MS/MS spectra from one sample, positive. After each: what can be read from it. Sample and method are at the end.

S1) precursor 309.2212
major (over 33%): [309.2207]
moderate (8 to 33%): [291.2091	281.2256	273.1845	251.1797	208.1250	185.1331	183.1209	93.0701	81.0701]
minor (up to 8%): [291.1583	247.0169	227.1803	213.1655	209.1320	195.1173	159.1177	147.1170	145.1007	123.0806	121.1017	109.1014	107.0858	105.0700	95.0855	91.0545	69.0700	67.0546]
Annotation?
Ion formula probably C22H29O+. Estimated probability 0.84. Retention time: 4.0 min.
Candidates, with the chance of each: Medrysone, CC(=O)C1CCC2C3CC(C)C4=CC(=O)CCC4(C)C3C(O)CC12C as [M+H-2H2O]+ (9%); C#CCC12CCCC=C1C(C)CC1C2=CCC2(C)C(=O)CCC12 as [M+H]+ (3%); something else (88%)

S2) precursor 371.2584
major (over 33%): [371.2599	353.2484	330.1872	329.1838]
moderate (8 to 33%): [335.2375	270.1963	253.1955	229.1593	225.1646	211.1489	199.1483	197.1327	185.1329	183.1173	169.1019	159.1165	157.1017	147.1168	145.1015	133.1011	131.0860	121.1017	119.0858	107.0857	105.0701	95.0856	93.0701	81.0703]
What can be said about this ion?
Fragments: 353.2484 C24H33O2+, 335.2375 C24H31O+, 211.1489 C16H19+. Likely formula C24H38O5 ([M+H-2H2O]+, ion C24H35O3+). Class: Steroids and steroid derivatives. Estimated probability 0.83. Retention time: 4.1 min.
Candidates for C24H38O5 [M+H-2H2O]+, with the chance of each: CC(CCC(=O)O)C1CCC2C3C(=CC(O)C12C)C1(C)CCC(O)CC1CC3O (11%); CC(CCC(=O)O)C1CCC2C3C(=O)C(O)C4CC(O)CCC4(C)C3CCC12C (7%); something else (82%)

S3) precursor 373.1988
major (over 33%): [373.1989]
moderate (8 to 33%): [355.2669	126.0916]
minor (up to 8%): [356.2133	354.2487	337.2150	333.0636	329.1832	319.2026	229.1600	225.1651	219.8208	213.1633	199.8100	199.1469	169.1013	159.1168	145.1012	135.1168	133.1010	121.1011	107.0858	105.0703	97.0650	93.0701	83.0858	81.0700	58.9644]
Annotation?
Main product ions: 213.1633 C16H21+, 159.1168 C12H15+, 145.1012 C11H13+, 121.1011 C9H13+, 83.0858 C6H11+, 81.0700 C6H9+. Ion formula probably C20H30NaO5+. Retention time: 3.8 min.

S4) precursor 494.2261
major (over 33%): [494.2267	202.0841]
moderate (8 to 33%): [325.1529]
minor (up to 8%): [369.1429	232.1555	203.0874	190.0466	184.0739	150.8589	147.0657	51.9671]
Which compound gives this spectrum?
Ion formula probably C25H33N3NaO6+. This ion alone may not settle the call. Estimated probability 0.83. Retention time: 3.8 min.

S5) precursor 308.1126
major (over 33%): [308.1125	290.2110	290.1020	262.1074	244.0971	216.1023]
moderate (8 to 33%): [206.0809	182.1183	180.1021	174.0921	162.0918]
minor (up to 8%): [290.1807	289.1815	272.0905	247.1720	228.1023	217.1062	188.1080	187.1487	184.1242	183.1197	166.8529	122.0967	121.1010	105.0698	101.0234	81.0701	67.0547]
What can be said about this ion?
Likely formula C15H17NO6 ([M+H]+, ion C15H18NO6+). Estimated probability 0.84. Retention time: 3.9 min.

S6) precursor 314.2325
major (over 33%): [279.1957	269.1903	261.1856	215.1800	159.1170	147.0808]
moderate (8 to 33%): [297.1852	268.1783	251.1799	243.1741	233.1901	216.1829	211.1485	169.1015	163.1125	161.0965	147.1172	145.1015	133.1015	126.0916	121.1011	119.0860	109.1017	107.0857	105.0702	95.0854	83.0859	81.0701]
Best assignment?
Fragment formulas: 279.1957 C17H27O3+, 261.1856 C17H25O2+, 215.1800 C16H23+, 159.1170 C12H15+, 147.0808 C10H11O+, 145.1015 C11H13+. Likely formula C17H28O4 ([M+NH4]+, ion C17H32NO4+). Estimated probability 0.87. Retention time: 3.8 min.

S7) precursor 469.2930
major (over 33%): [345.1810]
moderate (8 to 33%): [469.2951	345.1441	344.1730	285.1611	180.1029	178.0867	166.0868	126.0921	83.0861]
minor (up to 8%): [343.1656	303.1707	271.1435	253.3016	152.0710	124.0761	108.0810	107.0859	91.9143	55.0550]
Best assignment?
Ion formula probably C27H42NaO5+. This ion alone may not settle the call. Much of the strong signal is not assigned to this ion. Retention time: 3.9 min.

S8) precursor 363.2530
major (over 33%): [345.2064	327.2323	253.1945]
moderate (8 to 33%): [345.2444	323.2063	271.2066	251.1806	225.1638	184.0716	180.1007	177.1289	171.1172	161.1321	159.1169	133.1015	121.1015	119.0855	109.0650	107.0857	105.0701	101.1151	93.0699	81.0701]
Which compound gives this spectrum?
Peaks explained: 327.2323 C22H31O2+, 253.1945 C19H25+. Likely formula C22H34O4 ([M+H]+, ion C22H35O4+). Class: Steroids and steroid derivatives. Estimated probability 0.71. Retention time: 4.0 min.

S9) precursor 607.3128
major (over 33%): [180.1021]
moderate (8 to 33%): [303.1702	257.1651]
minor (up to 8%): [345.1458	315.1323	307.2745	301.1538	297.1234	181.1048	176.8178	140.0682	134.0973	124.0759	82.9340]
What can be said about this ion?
Ion formula probably C33H43N4O7+. Class: Tetrapyrroles and derivatives. Estimated probability 0.89. Retention time: 3.9 min.

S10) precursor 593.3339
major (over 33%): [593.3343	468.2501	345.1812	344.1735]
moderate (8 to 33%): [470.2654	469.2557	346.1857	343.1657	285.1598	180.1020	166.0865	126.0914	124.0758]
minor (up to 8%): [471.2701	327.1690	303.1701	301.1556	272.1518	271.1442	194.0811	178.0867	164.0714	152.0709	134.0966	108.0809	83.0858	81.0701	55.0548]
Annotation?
Tentatively Urobilinogen, CCC1=C(C)C(Cc2[nH]c(Cc3[nH]c(CC4NC(=O)C(C)=C4CC)c(C)c3CCC(=O)O)c(CCC(=O)O)c2C)NC1=O (C33H44N4O6, [M+H]+). Class: Tetrapyrroles and derivatives. Estimated probability 0.53. Retention time: 3.8 min.
Candidates for C33H44N4O6 [M+H]+, with the chance of each: Urobilinogen, CCC1=C(C)C(Cc2[nH]c(Cc3[nH]c(CC4NC(=O)C(C)=C4CC)c(C)c3CCC(=O)O)c(CCC(=O)O)c2C)NC1=O (53%); something else (47%)

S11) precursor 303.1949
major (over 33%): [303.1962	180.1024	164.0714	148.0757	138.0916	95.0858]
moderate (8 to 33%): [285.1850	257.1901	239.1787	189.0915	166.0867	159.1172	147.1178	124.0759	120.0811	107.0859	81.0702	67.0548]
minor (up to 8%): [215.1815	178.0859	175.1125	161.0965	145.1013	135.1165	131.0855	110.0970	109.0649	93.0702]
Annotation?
Precursor loses H2O to 285.1850, CH2O2 to 257.1901. By mass alone: 138.0916 C8H12NO+, 124.0759 C7H10NO+, 95.0858 C7H11+. Retention time: 3.8 min.

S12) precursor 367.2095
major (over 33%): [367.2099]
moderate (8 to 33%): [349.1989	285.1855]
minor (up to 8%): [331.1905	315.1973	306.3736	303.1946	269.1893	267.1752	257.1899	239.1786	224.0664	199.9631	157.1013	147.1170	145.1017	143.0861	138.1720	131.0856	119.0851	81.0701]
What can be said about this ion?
Ion formula probably C18H32NaO6+. Estimated probability 0.74. Retention time: 3.8 min.

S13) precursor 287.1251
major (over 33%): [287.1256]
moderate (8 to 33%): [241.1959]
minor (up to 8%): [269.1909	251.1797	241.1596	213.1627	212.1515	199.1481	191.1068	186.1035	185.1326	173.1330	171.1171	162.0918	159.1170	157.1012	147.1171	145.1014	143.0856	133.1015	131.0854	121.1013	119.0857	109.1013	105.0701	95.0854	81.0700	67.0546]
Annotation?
Peaks explained: 159.1170 C12H15+, 133.1015 C10H13+, 95.0854 C7H11+. Likely formula C15H20O4 ([M+Na]+, ion C15H20NaO4+). Estimated probability 0.73. Retention time: 4.0 min.

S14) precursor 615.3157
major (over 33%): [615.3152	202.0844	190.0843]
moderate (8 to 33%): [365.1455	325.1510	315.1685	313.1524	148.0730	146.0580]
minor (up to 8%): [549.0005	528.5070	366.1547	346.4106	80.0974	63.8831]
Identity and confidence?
Tentatively Urobilinogen, CCC1=C(C)C(Cc2[nH]c(Cc3[nH]c(CC4NC(=O)C(C)=C4CC)c(C)c3CCC(=O)O)c(CCC(=O)O)c2C)NC1=O (C33H44N4O6, [M+Na]+). Class: Tetrapyrroles and derivatives. Estimated probability 0.68. Retention time: 3.8 min.
Candidates for C33H44N4O6 [M+Na]+, with the chance of each: Urobilinogen, CCC1=C(C)C(Cc2[nH]c(Cc3[nH]c(CC4NC(=O)C(C)=C4CC)c(C)c3CCC(=O)O)c(CCC(=O)O)c2C)NC1=O (68%); CCC1=C(C)C(Cc2[nH]c(Cc3[nH]c(CC4NC(=O)C(CC)=C4C)c(C)c3CCC(=O)O)c(CCC(=O)O)c2C)NC1=O (8%); something else (24%)

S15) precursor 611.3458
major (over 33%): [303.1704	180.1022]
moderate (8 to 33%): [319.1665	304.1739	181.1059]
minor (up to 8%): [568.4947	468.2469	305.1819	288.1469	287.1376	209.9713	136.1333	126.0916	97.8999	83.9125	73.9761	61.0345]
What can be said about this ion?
Likely formula C33H46N4O7 ([M+H]+, ion C33H47N4O7+). This scan alone may not settle the call. Estimated probability 0.78. Retention time: 4.1 min.

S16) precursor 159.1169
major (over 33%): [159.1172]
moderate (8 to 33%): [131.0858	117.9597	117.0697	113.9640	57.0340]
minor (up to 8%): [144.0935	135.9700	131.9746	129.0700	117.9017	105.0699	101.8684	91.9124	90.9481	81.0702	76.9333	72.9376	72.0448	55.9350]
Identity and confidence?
The ion is C12H15+. This scan alone may not settle the call. Retention time: 3.8 min.

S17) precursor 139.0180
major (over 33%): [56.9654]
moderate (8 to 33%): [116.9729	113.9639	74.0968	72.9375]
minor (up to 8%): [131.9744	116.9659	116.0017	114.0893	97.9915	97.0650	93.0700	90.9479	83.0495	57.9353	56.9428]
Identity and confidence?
Reads as inorganic or metal-containing ion. Estimated probability 0.80. Retention time: 3.8 min.

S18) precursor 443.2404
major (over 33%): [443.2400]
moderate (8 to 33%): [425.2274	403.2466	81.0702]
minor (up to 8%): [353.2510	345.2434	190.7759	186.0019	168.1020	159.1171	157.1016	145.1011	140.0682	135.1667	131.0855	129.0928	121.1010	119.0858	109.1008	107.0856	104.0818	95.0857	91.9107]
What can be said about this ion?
Likely formula C24H36O6 ([M+Na]+, ion C24H36NaO6+). Estimated probability 0.89. Retention time: 4.0 min.

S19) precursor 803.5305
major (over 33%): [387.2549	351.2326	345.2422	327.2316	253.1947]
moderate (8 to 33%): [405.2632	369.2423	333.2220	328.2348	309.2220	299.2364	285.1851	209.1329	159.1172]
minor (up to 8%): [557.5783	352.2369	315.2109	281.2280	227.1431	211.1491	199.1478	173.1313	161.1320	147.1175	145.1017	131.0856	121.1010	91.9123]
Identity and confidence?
By mass alone: 161.1320 C12H17+, 159.1172 C12H15+, 147.1175 C11H15+. Retention time: 4.0 min.

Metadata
Organism: Rattus norvegicus
Instrument: Q Exactive
Preparation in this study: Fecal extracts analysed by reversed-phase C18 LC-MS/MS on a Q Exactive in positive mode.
Run details: setting: normal light-dark cycle; treatment: prebiotic diet; material: feces
Project: ONR Primary - Rat - fecal
